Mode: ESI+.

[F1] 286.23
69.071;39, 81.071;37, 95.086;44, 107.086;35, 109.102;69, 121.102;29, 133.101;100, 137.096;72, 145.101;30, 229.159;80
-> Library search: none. No confident formula. Low-mass fragments fit 145.101 C11H13+, 133.101 C10H13+, 109.102 C8H13+, 107.086 C8H11+, 95.086 C7H11+, 81.071 C6H9+, 69.071 C5H9+. Observed at 358 s.

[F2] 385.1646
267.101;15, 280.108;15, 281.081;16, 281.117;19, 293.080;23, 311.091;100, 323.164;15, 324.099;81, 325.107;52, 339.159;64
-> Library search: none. No confident formula. Observed at 372 s.

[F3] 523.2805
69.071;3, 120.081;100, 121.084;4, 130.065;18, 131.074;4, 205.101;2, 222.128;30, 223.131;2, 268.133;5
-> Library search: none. No confident formula. Low-mass fragments fit 130.065 C9H8N+, 120.081 C8H10N+. Observed at 358 s.

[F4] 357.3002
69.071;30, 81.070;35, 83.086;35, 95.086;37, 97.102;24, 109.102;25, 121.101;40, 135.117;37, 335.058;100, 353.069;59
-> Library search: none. No confident formula. Low-mass fragments fit 109.102 C8H13+, 97.102 C7H13+, 95.086 C7H11+, 83.086 C6H11+, 81.070 C6H9+, 69.071 C5H9+. Observed at 366 s.

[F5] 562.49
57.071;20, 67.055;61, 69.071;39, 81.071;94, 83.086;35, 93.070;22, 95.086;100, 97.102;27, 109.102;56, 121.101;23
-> Tentative composition C36H65O4+. The selected precursor is its M+1 isotope peak. Observed at 366 s.

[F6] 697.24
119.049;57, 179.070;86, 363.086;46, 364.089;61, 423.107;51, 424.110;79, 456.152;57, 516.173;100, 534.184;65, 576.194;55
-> Tentative composition C36H39O14+. The selected precursor is its M+2 isotope peak. Observed at 372 s.

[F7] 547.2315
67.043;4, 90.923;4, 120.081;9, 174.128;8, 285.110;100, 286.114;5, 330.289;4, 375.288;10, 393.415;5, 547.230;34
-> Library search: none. No confident formula. Low-mass fragments fit 174.128 C12H16N+, 120.081 C8H10N+. Observed at 363 s.

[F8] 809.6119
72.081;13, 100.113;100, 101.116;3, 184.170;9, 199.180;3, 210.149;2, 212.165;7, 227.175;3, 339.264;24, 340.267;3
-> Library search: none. No confident formula. Low-mass fragments fit 100.113 C6H14N+, 72.081 C4H10N+. Observed at 371 s.

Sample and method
Organism or sample type: Euphorbiaceae
Mass spectrometer: Q-Exactive Plus
Preparation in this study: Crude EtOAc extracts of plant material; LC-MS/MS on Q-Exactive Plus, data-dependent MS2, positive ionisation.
Material: plant crude extract
Extract: ethyl acetate
Setting: New Caledonia
Method: Q-Exactive Plus, ddMS2, positive mode
Title: New Caledonian Euphorbiaceae part2
